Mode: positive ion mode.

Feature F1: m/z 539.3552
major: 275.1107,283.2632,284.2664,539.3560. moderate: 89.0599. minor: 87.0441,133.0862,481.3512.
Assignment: Fragments: 283.2632 C18H35O2+, 275.1107 C10H20NaO7+, 87.0441 C4H7O2+. Likely formula C28H52O8 ([M+Na]+, ion C28H52NaO8+). Elutes at 8.3 min.
Ranked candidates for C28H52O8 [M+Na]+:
- CCCCCCCCC=CCCCCCCCC(=O)OCCOCCOCCOCCOCC(=O)O (in silico), p=0.19
- not listed, p=0.81

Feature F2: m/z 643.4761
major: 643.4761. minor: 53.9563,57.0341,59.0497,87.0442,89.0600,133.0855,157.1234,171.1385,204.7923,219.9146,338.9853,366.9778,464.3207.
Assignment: Likely formula C34H68O9 ([M+Na]+, ion C34H68NaO9+). This ion alone may not settle the call. Elutes at 9.4 min.

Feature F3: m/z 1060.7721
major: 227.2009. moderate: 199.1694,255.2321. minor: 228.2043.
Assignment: Fragment formulas: 255.2321 C16H31O2+, 227.2009 C14H27O2+, 199.1694 C12H23O2+. Likely formula C54H106O18 ([M+NH4]+, ion C54H110NO18+). Elutes at 9.5 min.
Ranked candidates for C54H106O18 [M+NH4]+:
- CCCCCCCCCCCC(=O)OCCOCCOCCOCCOCCOCCOCCOCCOCCOCCOCCOCCOCCOCCOCCOC(=O)CCCCCCCCCCC (in silico), p=0.12
- CCCCCCCCCCCCCC(=O)OCCOCCOCCOCCOCCOCCOCCOCCOCCOCCOCCOCCOCCOCCOCCOC(=O)CCCCCCCCC (in silico), p=0.05
- not listed, p=0.83

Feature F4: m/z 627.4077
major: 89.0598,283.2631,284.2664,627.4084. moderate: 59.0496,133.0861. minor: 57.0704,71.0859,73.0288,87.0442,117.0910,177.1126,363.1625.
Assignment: Best ion formula, uncertain: C32H60NaO10+. Elutes at 8.3 min.
Ranked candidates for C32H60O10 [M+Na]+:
- Tween 80, CCCCCCCCC=CCCCCCCCC(=O)OCCOCC(OCCO)C1OCC(OCCO)C1OCCO, p=0.14
- CCCCCCCCC=CCCCCCCCC(=O)OCCOCCOCCOCCOCCOCCOCC(=O)O (in silico), p=0.03
- not listed, p=0.83

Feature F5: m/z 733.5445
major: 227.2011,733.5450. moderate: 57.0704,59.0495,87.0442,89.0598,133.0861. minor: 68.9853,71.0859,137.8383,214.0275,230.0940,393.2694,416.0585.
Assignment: Tentatively CCCCCCCCCCCCCCCCCCOCCOCCOCCOCCOCCOCCOCCOCCOCCOCCO or a related isomer (C38H78O11, [M+Na]+). Likely class: Organooxygen compounds. This ion alone may not settle the call. Elutes at 9.2 min.

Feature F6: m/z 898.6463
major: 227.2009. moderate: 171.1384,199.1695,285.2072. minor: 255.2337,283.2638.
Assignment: Fragments: 227.2009 C14H27O2+, 199.1695 C12H23O2+. Best ion formula, uncertain: C46H92NO15+. Elutes at 9.5 min.

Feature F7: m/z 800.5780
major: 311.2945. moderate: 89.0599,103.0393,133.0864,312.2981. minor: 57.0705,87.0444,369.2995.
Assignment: Fragments: 311.2945 C20H39O2+, 103.0393 C4H7O3+, 89.0599 C4H9O2+, 87.0444 C4H7O2+. Likely CCCCCCCCCCCCCCCCCC(=O)OCCOCCOCCOCCOCCOCCOCCOCCOCCOCCOCC(=O)O or a close isomer (C40H78O14, [M+NH4]+). Elutes at 8.8 min.
Ranked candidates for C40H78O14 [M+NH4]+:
- CCCCCCCCCCCCCCCCCC(=O)OCCOCCOCCOCCOCCOCCOCCOCCOCCOCCOCC(=O)O, p=0.73
- not listed, p=0.27

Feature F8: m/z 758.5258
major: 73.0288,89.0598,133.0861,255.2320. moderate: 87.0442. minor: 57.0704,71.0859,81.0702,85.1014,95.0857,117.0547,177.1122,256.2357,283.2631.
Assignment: Fragments: 255.2320 C16H31O2+, 89.0598 C4H9O2+, 87.0442 C4H7O2+, 73.0288 C3H5O2+. Likely formula C37H72O14 ([M+NH4]+, ion C37H76NO14+). Elutes at 7.9 min.
Ranked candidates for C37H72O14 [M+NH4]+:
- CCCCCCCCCCCCCC(=O)OCCOCCOCCOCCOCCOCCOCCOCCOCCOCCOCCC(=O)O (in silico), p=0.06
- CCCCCCCCCCCCCC(=O)OCCOCCOCCOCCOCCOCCOCCOCCOCCOCCOCC(=O)OC (in silico), p=0.04
- not listed, p=0.90

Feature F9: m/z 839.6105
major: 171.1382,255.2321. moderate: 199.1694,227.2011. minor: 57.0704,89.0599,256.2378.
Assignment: Best ion formula, uncertain: C44H87O14+. This ion alone may not settle the call. Elutes at 9.2 min.

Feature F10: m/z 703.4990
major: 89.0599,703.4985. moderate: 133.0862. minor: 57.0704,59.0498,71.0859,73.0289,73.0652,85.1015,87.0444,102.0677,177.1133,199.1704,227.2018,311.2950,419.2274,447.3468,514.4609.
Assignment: Tentatively CCCCCCCCCCCCCCCCCC(=O)OCCOCCOCCOCCOCCOCCOCCOCCOCCO or a related isomer (C36H72O11, [M+Na]+). This ion alone may not settle the call. Elutes at 8.8 min.

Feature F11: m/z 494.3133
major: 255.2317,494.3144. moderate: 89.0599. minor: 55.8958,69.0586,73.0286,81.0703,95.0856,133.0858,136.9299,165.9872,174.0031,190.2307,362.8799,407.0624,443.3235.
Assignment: Low-mass fragments fit 89.0599 C4H9O2+, 73.0286 C3H5O2+. Candidate ion formulas, none certain: C27H44NO7+ (score 0.09, explains 62%). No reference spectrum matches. Elutes at 8.1 min.

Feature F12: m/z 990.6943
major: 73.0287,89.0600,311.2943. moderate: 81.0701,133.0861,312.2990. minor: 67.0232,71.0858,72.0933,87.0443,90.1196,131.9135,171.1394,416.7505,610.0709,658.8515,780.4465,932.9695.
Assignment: Low-mass fragments fit 89.0600 C4H9O2+, 87.0443 C4H7O2+, 81.0701 C6H9+, 73.0287 C3H5O2+, 71.0858 C5H11+. No confident formula. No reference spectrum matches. Elutes at 8.9 min.

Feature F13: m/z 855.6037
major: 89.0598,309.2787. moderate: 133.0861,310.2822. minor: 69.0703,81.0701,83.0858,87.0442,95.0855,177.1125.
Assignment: Fragments: 309.2787 C20H37O2+, 95.0855 C7H11+, 89.0598 C4H9O2+, 87.0442 C4H7O2+. Best ion formula, uncertain: C44H87O15+. Elutes at 8.2 min.
Ranked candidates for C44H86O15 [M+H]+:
- CCCCCCCCC=CCCCCCCCC(=O)OCCOCCOCCOCCOCCOCCOCCOCCOCCOCCOCCOCCOCCO (in silico), p=0.19
- not listed, p=0.81

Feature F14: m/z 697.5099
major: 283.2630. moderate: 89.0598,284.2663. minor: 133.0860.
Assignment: Main product ions: 283.2630 C18H35O2+, 89.0598 C4H9O2+. Tentatively CCCCCCCCCCCCCCCC(=O)OCCOCCOCCOCCOCCOCCOCCOCCOCCOCCO or a related isomer (C36H72O12, [M+H]+). Elutes at 8.1 min.
Ranked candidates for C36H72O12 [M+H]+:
- CCCCCCCCCCCCCCCC(=O)OCCOCCOCCOCCOCCOCCOCCOCCOCCOCCO, p=0.64
- not listed, p=0.36

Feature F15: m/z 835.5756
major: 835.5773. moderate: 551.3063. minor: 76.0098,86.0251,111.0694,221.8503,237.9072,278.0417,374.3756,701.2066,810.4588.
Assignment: Ion formula C42H84NaO14+; adduct and structure open. This ion alone may not settle the call. Elutes at 8.7 min.

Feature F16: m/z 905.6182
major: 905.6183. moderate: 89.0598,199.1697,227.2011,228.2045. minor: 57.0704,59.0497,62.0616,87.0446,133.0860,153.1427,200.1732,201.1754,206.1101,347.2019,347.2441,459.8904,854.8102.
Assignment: Likely formula C46H90O15 ([M+Na]+, ion C46H90NaO15+). This ion alone may not settle the call. Elutes at 9.1 min.

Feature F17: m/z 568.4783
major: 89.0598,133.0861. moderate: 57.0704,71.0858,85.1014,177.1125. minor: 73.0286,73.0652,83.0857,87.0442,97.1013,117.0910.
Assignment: Peaks explained: 71.0858 C5H11+, 57.0704 C4H9+. Tentatively CCCCCCCCCCCCCCCCOCCOCCOCCOCCOCCOCCOCCO or a related isomer (C30H62O8, [M+NH4]+). Elutes at 8.6 min.
Ranked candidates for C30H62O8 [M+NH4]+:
- CCCCCCCCCCCCCCCCOCCOCCOCCOCCOCCOCCOCCO, p=0.66
- not listed, p=0.34

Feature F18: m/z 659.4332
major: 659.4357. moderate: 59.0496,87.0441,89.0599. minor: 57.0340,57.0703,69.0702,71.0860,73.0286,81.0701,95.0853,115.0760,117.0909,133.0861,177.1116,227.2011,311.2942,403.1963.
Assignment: Likely formula C33H64O11 ([M+Na]+, ion C33H64NaO11+). This ion alone may not settle the call. Elutes at 8.6 min.

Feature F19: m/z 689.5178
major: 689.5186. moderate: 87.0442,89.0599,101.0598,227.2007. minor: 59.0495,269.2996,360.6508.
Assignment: Likely formula C36H74O10 ([M+Na]+, ion C36H74NaO10+). Likely class: Organooxygen compounds. This ion alone may not settle the call. Elutes at 9.2 min.

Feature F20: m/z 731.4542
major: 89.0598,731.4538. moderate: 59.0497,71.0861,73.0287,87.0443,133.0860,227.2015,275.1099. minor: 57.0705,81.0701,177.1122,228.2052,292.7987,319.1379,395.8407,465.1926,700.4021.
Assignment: Low-mass fragments fit 89.0598 C4H9O2+, 87.0443 C4H7O2+, 73.0287 C3H5O2+, 71.0861 C5H11+, 59.0497 C3H7O+. No confident formula. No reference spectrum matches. Elutes at 8.7 min.

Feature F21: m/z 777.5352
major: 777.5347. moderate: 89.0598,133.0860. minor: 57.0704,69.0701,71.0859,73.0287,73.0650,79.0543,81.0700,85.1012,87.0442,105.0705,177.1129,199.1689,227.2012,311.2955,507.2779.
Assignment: Likely formula C39H78O13 ([M+Na]+, ion C39H78NaO13+). This ion alone may not settle the call. Elutes at 8.4 min.

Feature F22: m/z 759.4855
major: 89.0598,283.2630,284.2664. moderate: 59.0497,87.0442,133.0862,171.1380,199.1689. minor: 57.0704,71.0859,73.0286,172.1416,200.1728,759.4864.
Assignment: Low-mass fragments fit 89.0598 C4H9O2+, 87.0442 C4H7O2+, 73.0286 C3H5O2+, 59.0497 C3H7O+, 57.0704 C4H9+. No confident formula. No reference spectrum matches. Elutes at 8.3 min.

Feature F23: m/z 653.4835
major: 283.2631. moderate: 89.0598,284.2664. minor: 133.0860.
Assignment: Assigned ions: 283.2631 C18H35O2+, 89.0598 C4H9O2+. Tentatively CCCCCCCCCCCCCCCC(=O)OCCOCCOCCOCCOCCOCCOCCOCCOCCO or a related isomer (C34H68O11, [M+H]+). Elutes at 8.1 min.
Ranked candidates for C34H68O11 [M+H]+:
- CCCCCCCCCCCCCCCC(=O)OCCOCCOCCOCCOCCOCCOCCOCCOCCO, p=0.63
- not listed, p=0.37

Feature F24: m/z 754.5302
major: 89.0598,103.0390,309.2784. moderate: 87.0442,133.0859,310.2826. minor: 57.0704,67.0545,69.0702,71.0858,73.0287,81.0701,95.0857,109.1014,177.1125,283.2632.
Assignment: Low-mass fragments fit 103.0390 C4H7O3+, 95.0857 C7H11+, 89.0598 C4H9O2+, 87.0442 C4H7O2+, 73.0287 C3H5O2+. Candidate ion formulas, none certain: C38H76NO13+ (score 0.48, explains 95%). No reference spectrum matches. Elutes at 8.3 min.

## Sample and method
MS platform: Q Exactive
Study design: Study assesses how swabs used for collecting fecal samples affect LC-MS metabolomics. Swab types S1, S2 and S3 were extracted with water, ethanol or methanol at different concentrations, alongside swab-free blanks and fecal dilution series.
Run type: blank
Method: C18 RP-UHPLC Q Exactive positive
Title: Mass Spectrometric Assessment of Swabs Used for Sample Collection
